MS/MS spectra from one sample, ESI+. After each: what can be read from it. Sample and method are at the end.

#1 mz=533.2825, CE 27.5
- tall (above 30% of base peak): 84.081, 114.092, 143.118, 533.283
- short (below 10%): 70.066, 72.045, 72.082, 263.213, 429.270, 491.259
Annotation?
By mass alone: 143.118 C7H15N2O+, 114.092 C6H12NO+, 84.081 C5H10N+. Possible markers: 84.081 (lysine or pipecolate immonium). Candidate ion formulas, none certain: C23H41N4O10+, score 0.10. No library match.

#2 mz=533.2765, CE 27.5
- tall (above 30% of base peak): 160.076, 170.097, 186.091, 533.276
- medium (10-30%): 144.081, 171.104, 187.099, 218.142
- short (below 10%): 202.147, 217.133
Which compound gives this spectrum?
By mass alone: 170.097 C12H12N+, 144.081 C10H10N+. Candidate ion formulas, none certain: C30H37N4O5+, score 0.18. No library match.

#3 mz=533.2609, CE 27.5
- tall (above 30% of base peak): 193.050 [C10H9O4+], 533.261 [C26H37N4O8+ precursor]
- medium (10-30%): 72.082 [C4H10N+], 114.103 [C5H12N3+], 167.070 [C9H11O3+], 170.096 [C12H12N+], 191.070 [C11H11O3+], 192.078 [C11H12O3+•], 343.117 [C19H19O6+]
- short (below 10%): 161.060 [C10H9O2+]
Best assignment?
Ion formula probably C26H37N4O8+. (p = 0.59).

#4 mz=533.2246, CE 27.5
- tall (above 30% of base peak): 72.082 [C4H10N+], 114.103 [C5H12N3+], 533.224 [C25H33N4O9+ precursor]
- medium (10-30%): 227.070 [C14H11O3+], 281.081 [C17H13O4+]
- short (below 10%): 115.087 [C5H11N2O+], 163.039 [C9H7O3+], 271.096, 325.070, 384.181 [C22H26NO5+]
What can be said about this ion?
Ion formula probably C25H33N4O9+. (p = 0.80).

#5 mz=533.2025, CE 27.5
- tall (above 30% of base peak): 167.070 [C9H11O3+], 175.075 [C11H11O2+]
- medium (10-30%): 85.029 [C4H5O2+], 107.050 [C7H7O+], 187.076 [C12H11O2+], 193.086 [C11H13O3+], 199.075 [C13H11O2+], 341.139 [C20H21O5+], 353.138 [C21H21O5+]
- short (below 10%): 321.111
Annotation?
Tentatively COc1cc(C2Oc3c(OC)cc(C=CCO)cc3C2COC2OC(CO)C(O)C(O)C2O)cc(OC)c1O or a related isomer (C27H34O12, [M+H-H2O]+). (p = 0.51).

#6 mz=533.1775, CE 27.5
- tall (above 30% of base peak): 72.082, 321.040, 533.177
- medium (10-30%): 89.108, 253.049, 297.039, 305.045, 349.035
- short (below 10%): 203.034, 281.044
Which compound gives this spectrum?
By mass alone: 89.108 C4H13N2+. Formula: undetermined. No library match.

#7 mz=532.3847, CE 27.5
- tall (above 30% of base peak): 57.071 [C4H9+ from *C(C)(C)C], 89.060, 121.065 [C8H9O+], 133.086, 233.190 [C16H25O+ from *CCOc1ccc(C(C)(C)CC(C)(C)C)cc1], 515.358 [C28H51O8+], 532.385 [C28H54NO8+ precursor]
- medium (10-30%): 147.080 [C10H11O+], 277.216 [C18H29O2+ from *CCOCCOc1ccc(C(C)(C)CC(C)(C)C)cc1], 403.234 [C20H35O8+ from *c1ccc(OCCOCCOCCOCCOCCOCCOCCO)cc1]
Annotation?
[M+NH4]+ of C28H50O8, probably CC(C)(C)CC(C)(C)c1ccc(OCCOCCOCCOCCOCCOCCOCCO)cc1. (p = 0.75).
Candidates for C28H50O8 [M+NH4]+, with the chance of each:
  CC(C)(C)CC(C)(C)c1ccc(OCCOCCOCCOCCOCCOCCOCCO)cc1 75%
  something else 25%

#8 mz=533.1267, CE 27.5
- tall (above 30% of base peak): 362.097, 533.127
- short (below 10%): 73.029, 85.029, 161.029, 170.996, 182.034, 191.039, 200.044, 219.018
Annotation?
By mass alone: 85.029 C4H5O2+, 73.029 C3H5O2+. Formula: undetermined. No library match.

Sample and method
Organism listed for the study: Selaginella moellendorffii
MS platform: Q Exactive
Study: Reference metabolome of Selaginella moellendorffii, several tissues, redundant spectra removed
